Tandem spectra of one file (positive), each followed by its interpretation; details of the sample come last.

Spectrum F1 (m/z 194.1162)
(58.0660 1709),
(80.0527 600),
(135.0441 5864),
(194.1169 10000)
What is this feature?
Ion C11H16NO2+, likely [M]+ of C11H16NO2; structure open. This scan alone may not settle the call. (p = 0.76). tR 402 s.
Assigned peaks: m/z 194.1169 precursor | m/z 135.0441 C8H7O2+ (loss of C3H9N) | m/z 58.0660 C3H8N+
Ranked candidates for C11H16NO2 [M]+: 0.46 (4-carboxyphenyl)methyl-trimethylazanium, C[N+](C)(C)Cc1ccc(C(=O)O)cc1 | 0.05 (3-carboxyphenyl)methyl-trimethylazanium, C[N+](C)(C)Cc1cccc(C(=O)O)c1 | 0.49 none of these

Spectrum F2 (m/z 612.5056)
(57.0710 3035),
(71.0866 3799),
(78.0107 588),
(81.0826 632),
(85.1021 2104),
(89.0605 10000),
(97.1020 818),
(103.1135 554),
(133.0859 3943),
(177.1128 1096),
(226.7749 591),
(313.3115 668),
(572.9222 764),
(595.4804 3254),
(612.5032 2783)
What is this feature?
Ion C32H70NO9+, likely [M+NH4]+ of C32H66O9; structure open. Class: Organooxygen compounds. (p = 0.89). tR 382 s.
Assigned peaks: m/z 612.5032 precursor | m/z 595.4804 C32H67O9+ (loss of NH3) | m/z 313.3115 C20H41O2+ | m/z 97.1020 C7H13+ | m/z 85.1021 C6H13+ | m/z 71.0866 C5H11+ | m/z 57.0710 C4H9+
Ranked candidates for C32H66O9 [M+NH4]+: 0.53 CCCCCCCCCCCCCCCCOCCOCCOCCOCCOCCOCCOCCOCCO | 0.47 none of these

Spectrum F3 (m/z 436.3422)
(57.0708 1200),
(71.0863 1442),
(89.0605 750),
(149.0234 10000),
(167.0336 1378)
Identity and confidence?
Ion C26H46NO4+, likely [M+NH4]+ of C26H42O4; structure open. Class: Benzene and substituted derivatives. (p = 0.92). tR 398 s.
Assigned peaks: m/z 167.0336 C8H7O4+ | m/z 149.0234 C8H5O3+ | m/z 71.0863 C5H11+ | m/z 57.0708 C4H9+
Ranked candidates for C26H42O4 [M+NH4]+: 0.11 Dinonyl phthalate, CCCCCCCCCOC(=O)c1ccccc1C(=O)OCCCCCCCCC | 0.05 Octyl decyl phthalate, CCCCCCCCCCOC(=O)c1ccccc1C(=O)OCCCCCCCC | 0.04 1-O-heptyl 2-O-undecyl benzene-1,2-dicarboxylate, CCCCCCCCCCCOC(=O)c1ccccc1C(=O)OCCCCCCC | 0.03 bis(2-ethylheptyl) benzene-1,2-dicarboxylate, CCCCCC(CC)COC(=O)c1ccccc1C(=O)OCC(CC)CCCCC | 0.77 none of these

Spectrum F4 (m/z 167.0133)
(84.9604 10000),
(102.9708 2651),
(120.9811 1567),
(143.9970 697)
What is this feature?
Reads as inorganic or metal-containing ion. (p = 0.80). tR 382 s.

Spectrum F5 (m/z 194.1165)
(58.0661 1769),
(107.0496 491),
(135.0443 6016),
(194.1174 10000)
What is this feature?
Tentatively (4-carboxyphenyl)methyl-trimethylazanium, C[N+](C)(C)Cc1ccc(C(=O)O)cc1 (C11H16NO2, [M]+). (p = 0.58). tR 388 s.
Assigned peaks: m/z 194.1174 precursor | m/z 135.0443 C8H7O2+ (loss of C3H9N) | m/z 107.0496 C7H7O+ (loss of C4H9NO) | m/z 58.0661 C3H8N+
Ranked candidates for C11H16NO2 [M]+: 0.58 (4-carboxyphenyl)methyl-trimethylazanium, C[N+](C)(C)Cc1ccc(C(=O)O)cc1 | 0.06 (3-carboxyphenyl)methyl-trimethylazanium, C[N+](C)(C)Cc1cccc(C(=O)O)c1 | 0.36 none of these

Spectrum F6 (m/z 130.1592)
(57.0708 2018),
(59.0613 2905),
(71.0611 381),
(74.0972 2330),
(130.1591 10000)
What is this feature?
The ion is C8H20N+. Class: Organonitrogen compounds. (p = 1.00). tR 420 s.
Assigned peaks: m/z 130.1591 precursor | m/z 74.0972 C4H12N+ (loss of C4H8) | m/z 57.0708 C4H9+ (loss of C4H11N)

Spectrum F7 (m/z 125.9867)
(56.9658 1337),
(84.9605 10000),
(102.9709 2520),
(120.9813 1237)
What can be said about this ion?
Likely calcium adduct ion: CaC3H4NO2+. (p = 0.65). tR 381 s.

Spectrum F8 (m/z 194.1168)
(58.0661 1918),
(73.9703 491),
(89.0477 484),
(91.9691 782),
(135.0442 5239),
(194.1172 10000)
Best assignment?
Ion C11H16NO2+, likely [M+H]+ of C11H15NO2; structure open. (p = 0.90). tR 383 s.
Assigned peaks: m/z 194.1172 precursor | m/z 135.0442 C8H7O2+ (loss of C3H9N) | m/z 58.0661 C3H8N+

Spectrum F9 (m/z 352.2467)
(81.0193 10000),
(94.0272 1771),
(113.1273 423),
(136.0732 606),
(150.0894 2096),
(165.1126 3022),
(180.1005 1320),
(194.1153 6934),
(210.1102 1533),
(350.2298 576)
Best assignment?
Ion C18H35NNaO4+, likely [M+Na]+ of C18H35NO4; structure open. (p = 0.77). tR 393 s.
Assigned peaks: m/z 210.1102 C9H17NNaO3+ | m/z 194.1153 C9H17NNaO2+ | m/z 180.1005 C8H15NNaO2+ | m/z 165.1126 C7H17O4+ | m/z 150.0894 C7H13NNaO+ | m/z 136.0732 C6H11NNaO+ | m/z 94.0272 C3H5NNaO+ | m/z 81.0193 CH5O4+
Ranked candidates for C18H35NO4 [M+Na]+: 0.19 CCCCCCCCC1OOC(CCCCCCCC(N)=O)O1 (in silico) | 0.81 none of these

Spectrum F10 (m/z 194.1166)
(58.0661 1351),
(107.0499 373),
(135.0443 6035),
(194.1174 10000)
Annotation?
Tentatively (4-carboxyphenyl)methyl-trimethylazanium, C[N+](C)(C)Cc1ccc(C(=O)O)cc1 (C11H16NO2, [M]+). (p = 0.58). tR 393 s.
Assigned peaks: m/z 194.1174 precursor | m/z 135.0443 C8H7O2+ (loss of C3H9N) | m/z 107.0499 C7H7O+ (loss of C4H9NO) | m/z 58.0661 C3H8N+
Ranked candidates for C11H16NO2 [M]+: 0.58 (4-carboxyphenyl)methyl-trimethylazanium, C[N+](C)(C)Cc1ccc(C(=O)O)cc1 | 0.06 (3-carboxyphenyl)methyl-trimethylazanium, C[N+](C)(C)Cc1cccc(C(=O)O)c1 | 0.36 none of these

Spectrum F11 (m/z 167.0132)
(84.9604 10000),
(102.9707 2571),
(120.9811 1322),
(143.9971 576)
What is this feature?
Reads as inorganic or metal-containing ion. (p = 0.80). tR 387 s.

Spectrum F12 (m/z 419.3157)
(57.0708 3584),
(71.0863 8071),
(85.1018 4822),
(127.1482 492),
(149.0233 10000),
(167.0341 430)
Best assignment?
Ranked ion formulas (unconfirmed): C26H43O4+ (score 0.87, explains 88%). Assuming C26H43O4+: peaks explained: 167.0341 C8H7O4+, 149.0233 C8H5O3+, 127.1482 C9H19+, 85.1018 C6H13+, 71.0863 C5H11+, 57.0708 C4H9+. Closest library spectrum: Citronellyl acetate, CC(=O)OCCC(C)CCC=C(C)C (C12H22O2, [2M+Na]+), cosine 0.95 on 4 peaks; too weak to name it. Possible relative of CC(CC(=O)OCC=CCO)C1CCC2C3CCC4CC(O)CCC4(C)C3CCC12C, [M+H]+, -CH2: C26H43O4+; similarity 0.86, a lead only. tR 417 s.

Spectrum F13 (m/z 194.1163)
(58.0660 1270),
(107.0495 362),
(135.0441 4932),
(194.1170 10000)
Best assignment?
Tentatively (4-carboxyphenyl)methyl-trimethylazanium, C[N+](C)(C)Cc1ccc(C(=O)O)cc1 (C11H16NO2, [M]+). (p = 0.58). tR 406 s.
Assigned peaks: m/z 194.1170 precursor | m/z 135.0441 C8H7O2+ (loss of C3H9N) | m/z 107.0495 C7H7O+ (loss of C4H9NO) | m/z 58.0660 C3H8N+
Ranked candidates for C11H16NO2 [M]+: 0.58 (4-carboxyphenyl)methyl-trimethylazanium, C[N+](C)(C)Cc1ccc(C(=O)O)cc1 | 0.06 (3-carboxyphenyl)methyl-trimethylazanium, C[N+](C)(C)Cc1cccc(C(=O)O)c1 | 0.36 none of these

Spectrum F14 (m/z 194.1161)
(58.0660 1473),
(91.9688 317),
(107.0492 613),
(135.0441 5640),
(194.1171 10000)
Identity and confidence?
Best ion formula, uncertain: C11H16NO2+. (p = 0.81). tR 413 s.
Assigned peaks: m/z 194.1171 precursor | m/z 135.0441 C8H7O2+ (loss of C3H9N) | m/z 107.0492 C7H7O+ (loss of C4H9NO) | m/z 58.0660 C3H8N+
Ranked candidates for C11H15NO2 [M+H]+: 0.14 Butyl 4-aminobenzoate, CCCCOC(=O)c1ccc(N)cc1 | 0.03 CNC(C)Cc1cccc(C(=O)O)c1 (in silico) | 0.83 none of these

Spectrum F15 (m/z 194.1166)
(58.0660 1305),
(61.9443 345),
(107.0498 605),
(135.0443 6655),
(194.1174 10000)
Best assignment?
Tentatively (4-carboxyphenyl)methyl-trimethylazanium, C[N+](C)(C)Cc1ccc(C(=O)O)cc1 (C11H16NO2, [M]+). (p = 0.58). tR 386 s.
Assigned peaks: m/z 194.1174 precursor | m/z 135.0443 C8H7O2+ (loss of C3H9N) | m/z 107.0498 C7H7O+ (loss of C4H9NO) | m/z 58.0660 C3H8N+
Ranked candidates for C11H16NO2 [M]+: 0.58 (4-carboxyphenyl)methyl-trimethylazanium, C[N+](C)(C)Cc1ccc(C(=O)O)cc1 | 0.06 (3-carboxyphenyl)methyl-trimethylazanium, C[N+](C)(C)Cc1cccc(C(=O)O)c1 | 0.36 none of these

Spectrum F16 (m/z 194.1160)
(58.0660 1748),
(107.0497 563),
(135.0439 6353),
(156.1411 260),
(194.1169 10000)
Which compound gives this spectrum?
Ion C11H16NO2+, likely [M+H]+ of C11H15NO2; structure open. (p = 0.84). tR 411 s.
Assigned peaks: m/z 194.1169 precursor | m/z 135.0439 C8H7O2+ (loss of C3H9N) | m/z 107.0497 C7H7O+ (loss of C4H9NO) | m/z 58.0660 C3H8N+
Ranked candidates for C11H15NO2 [M+H]+: 0.28 Butyl 4-aminobenzoate, CCCCOC(=O)c1ccc(N)cc1 | 0.05 pentyl pyridine-4-carboxylate, CCCCCOC(=O)c1ccncc1 | 0.67 none of these

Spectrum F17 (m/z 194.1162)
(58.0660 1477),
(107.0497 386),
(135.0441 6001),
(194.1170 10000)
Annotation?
Tentatively (4-carboxyphenyl)methyl-trimethylazanium, C[N+](C)(C)Cc1ccc(C(=O)O)cc1 (C11H16NO2, [M]+). (p = 0.58). tR 395 s.
Assigned peaks: m/z 194.1170 precursor | m/z 135.0441 C8H7O2+ (loss of C3H9N) | m/z 107.0497 C7H7O+ (loss of C4H9NO) | m/z 58.0660 C3H8N+
Ranked candidates for C11H16NO2 [M]+: 0.58 (4-carboxyphenyl)methyl-trimethylazanium, C[N+](C)(C)Cc1ccc(C(=O)O)cc1 | 0.06 (3-carboxyphenyl)methyl-trimethylazanium, C[N+](C)(C)Cc1cccc(C(=O)O)c1 | 0.36 none of these

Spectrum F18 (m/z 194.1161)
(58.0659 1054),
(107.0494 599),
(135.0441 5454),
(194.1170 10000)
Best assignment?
Best ion formula, uncertain: C11H16NO2+. (p = 0.81). tR 408 s.
Assigned peaks: m/z 194.1170 precursor | m/z 135.0441 C8H7O2+ (loss of C3H9N) | m/z 107.0494 C7H7O+ (loss of C4H9NO) | m/z 58.0659 C3H8N+
Ranked candidates for C11H15NO2 [M+H]+: 0.14 Butyl 4-aminobenzoate, CCCCOC(=O)c1ccc(N)cc1 | 0.03 CNC(C)Cc1cccc(C(=O)O)c1 (in silico) | 0.83 none of these

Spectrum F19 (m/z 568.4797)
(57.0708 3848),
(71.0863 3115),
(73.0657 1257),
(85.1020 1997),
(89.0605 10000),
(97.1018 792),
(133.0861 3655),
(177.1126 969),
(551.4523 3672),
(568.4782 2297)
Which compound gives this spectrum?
Tentatively CCCCCCCCCCCCCCCCOCCOCCOCCOCCOCCOCCOCCO or a related isomer (C30H62O8, [M+NH4]+). Class: Organooxygen compounds. (p = 0.65). tR 381 s.
Assigned peaks: m/z 568.4782 precursor | m/z 551.4523 C30H63O8+ (loss of NH3) | m/z 97.1018 C7H13+ | m/z 85.1020 C6H13+ | m/z 73.0657 C4H9O+ | m/z 71.0863 C5H11+ | m/z 57.0708 C4H9+
Ranked candidates for C30H62O8 [M+NH4]+: 0.65 CCCCCCCCCCCCCCCCOCCOCCOCCOCCOCCOCCOCCO | 0.35 none of these

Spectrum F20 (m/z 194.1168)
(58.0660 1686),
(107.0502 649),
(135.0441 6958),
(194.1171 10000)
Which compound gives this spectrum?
Tentatively (4-carboxyphenyl)methyl-trimethylazanium, C[N+](C)(C)Cc1ccc(C(=O)O)cc1 (C11H16NO2, [M]+). (p = 0.58). tR 397 s.
Assigned peaks: m/z 194.1171 precursor | m/z 135.0441 C8H7O2+ (loss of C3H9N) | m/z 107.0502 C7H7O+ (loss of C4H9NO) | m/z 58.0660 C3H8N+
Ranked candidates for C11H16NO2 [M]+: 0.58 (4-carboxyphenyl)methyl-trimethylazanium, C[N+](C)(C)Cc1ccc(C(=O)O)cc1 | 0.06 (3-carboxyphenyl)methyl-trimethylazanium, C[N+](C)(C)Cc1cccc(C(=O)O)c1 | 0.36 none of these

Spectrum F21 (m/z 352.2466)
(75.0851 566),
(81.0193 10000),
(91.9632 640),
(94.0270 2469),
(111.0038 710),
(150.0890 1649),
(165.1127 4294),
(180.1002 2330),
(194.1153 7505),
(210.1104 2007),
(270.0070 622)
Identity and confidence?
Ion C18H35NNaO4+, likely [M+Na]+ of C18H35NO4; structure open. (p = 0.76). tR 383 s.
Assigned peaks: m/z 210.1104 C9H17NNaO3+ | m/z 194.1153 C9H17NNaO2+ | m/z 180.1002 C8H15NNaO2+ | m/z 165.1127 C7H17O4+ | m/z 150.0890 C7H13NNaO+ | m/z 94.0270 C3H5NNaO+ | m/z 81.0193 CH5O4+
Ranked candidates for C18H35NO4 [M+Na]+: 0.19 CCCCCCCCC1OOC(CCCCCCCC(N)=O)O1 (in silico) | 0.81 none of these

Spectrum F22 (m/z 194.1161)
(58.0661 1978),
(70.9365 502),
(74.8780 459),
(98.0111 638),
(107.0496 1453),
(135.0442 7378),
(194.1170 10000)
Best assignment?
Tentatively (4-carboxyphenyl)methyl-trimethylazanium, C[N+](C)(C)Cc1ccc(C(=O)O)cc1 (C11H16NO2, [M]+). (p = 0.57). tR 404 s.
Assigned peaks: m/z 194.1170 precursor | m/z 135.0442 C8H7O2+ (loss of C3H9N) | m/z 107.0496 C7H7O+ (loss of C4H9NO) | m/z 58.0661 C3H8N+
Ranked candidates for C11H16NO2 [M]+: 0.57 (4-carboxyphenyl)methyl-trimethylazanium, C[N+](C)(C)Cc1ccc(C(=O)O)cc1 | 0.06 (3-carboxyphenyl)methyl-trimethylazanium, C[N+](C)(C)Cc1cccc(C(=O)O)c1 | 0.37 none of these

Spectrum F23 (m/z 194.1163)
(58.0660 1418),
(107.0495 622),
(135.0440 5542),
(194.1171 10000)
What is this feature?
Tentatively (4-carboxyphenyl)methyl-trimethylazanium, C[N+](C)(C)Cc1ccc(C(=O)O)cc1 (C11H16NO2, [M]+). (p = 0.58). tR 399 s.
Assigned peaks: m/z 194.1171 precursor | m/z 135.0440 C8H7O2+ (loss of C3H9N) | m/z 107.0495 C7H7O+ (loss of C4H9NO) | m/z 58.0660 C3H8N+
Ranked candidates for C11H16NO2 [M]+: 0.58 (4-carboxyphenyl)methyl-trimethylazanium, C[N+](C)(C)Cc1ccc(C(=O)O)cc1 | 0.06 (3-carboxyphenyl)methyl-trimethylazanium, C[N+](C)(C)Cc1cccc(C(=O)O)c1 | 0.36 none of these

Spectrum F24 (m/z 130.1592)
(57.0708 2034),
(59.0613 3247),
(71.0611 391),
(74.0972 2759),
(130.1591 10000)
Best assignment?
The ion is C8H20N+. Class: Organonitrogen compounds. (p = 1.00). tR 401 s.
Assigned peaks: m/z 130.1591 precursor | m/z 74.0972 C4H12N+ (loss of C4H8) | m/z 57.0708 C4H9+ (loss of C4H11N)

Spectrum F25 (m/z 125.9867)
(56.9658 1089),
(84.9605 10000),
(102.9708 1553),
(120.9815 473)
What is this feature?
Likely calcium adduct ion: CaC3H4NO2+. (p = 0.65). tR 388 s.

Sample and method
MS platform: LTQ Orbitrap
Preparation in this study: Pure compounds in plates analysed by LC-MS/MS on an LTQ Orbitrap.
Material: pure plant-derived natural compounds
Run type: standard
Method: LTQ Orbitrap, LC-MS/MS
Data set: MSMS-Chooser-[PF076-STDS-01]
Accession: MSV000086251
